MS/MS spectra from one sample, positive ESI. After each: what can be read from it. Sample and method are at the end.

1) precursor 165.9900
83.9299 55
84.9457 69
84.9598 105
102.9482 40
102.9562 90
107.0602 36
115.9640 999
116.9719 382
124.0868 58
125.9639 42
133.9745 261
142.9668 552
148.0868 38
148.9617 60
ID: Reads as inorganic or metal-containing ion. Elutes at 11.9 min.

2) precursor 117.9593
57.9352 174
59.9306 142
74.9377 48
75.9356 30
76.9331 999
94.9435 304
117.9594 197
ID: Reads as inorganic or metal-containing ion. Elutes at 11.9 min.

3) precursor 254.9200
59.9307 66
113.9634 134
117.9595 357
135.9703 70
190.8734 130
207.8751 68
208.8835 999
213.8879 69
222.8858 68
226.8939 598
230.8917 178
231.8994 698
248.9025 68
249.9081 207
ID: Reads as inorganic or metal-containing ion. Elutes at 11.9 min.

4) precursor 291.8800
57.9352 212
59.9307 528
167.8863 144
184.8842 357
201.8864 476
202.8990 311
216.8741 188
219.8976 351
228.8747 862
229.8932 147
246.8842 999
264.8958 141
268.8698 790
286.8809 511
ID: Reads as inorganic or metal-containing ion. Elutes at 11.9 min.

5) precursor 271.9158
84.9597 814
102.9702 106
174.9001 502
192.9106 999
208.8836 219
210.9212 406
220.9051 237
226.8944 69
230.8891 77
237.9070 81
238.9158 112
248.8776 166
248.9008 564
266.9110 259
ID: Reads as inorganic or metal-containing ion. Elutes at 11.9 min.

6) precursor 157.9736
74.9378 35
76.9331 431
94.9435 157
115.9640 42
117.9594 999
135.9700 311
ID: Reads as inorganic or metal-containing ion. Elutes at 11.9 min.

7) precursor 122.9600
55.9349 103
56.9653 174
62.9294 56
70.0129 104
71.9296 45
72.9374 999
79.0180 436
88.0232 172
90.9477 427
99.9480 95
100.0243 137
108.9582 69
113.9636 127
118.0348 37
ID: Reads as inorganic or metal-containing ion. Elutes at 11.9 min.

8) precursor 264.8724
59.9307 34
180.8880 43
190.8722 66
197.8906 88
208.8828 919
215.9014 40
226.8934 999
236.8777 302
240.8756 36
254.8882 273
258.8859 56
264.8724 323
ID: Reads as inorganic or metal-containing ion. Elutes at 11.9 min.

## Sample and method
Organism or sample type: Mus musculus
Acquired on: Q Exactive
Sample: extract: methanol-water (1:1); material: stool; strain: C57BL/6N; method: C18 reverse phase, positive mode, Q Exactive; latitude and longitude as deposited: 42.06 N, 87.67 W; sleep: sleep deprivation; treatment: MV; time: post stress
Project: ONR Primary - Stool
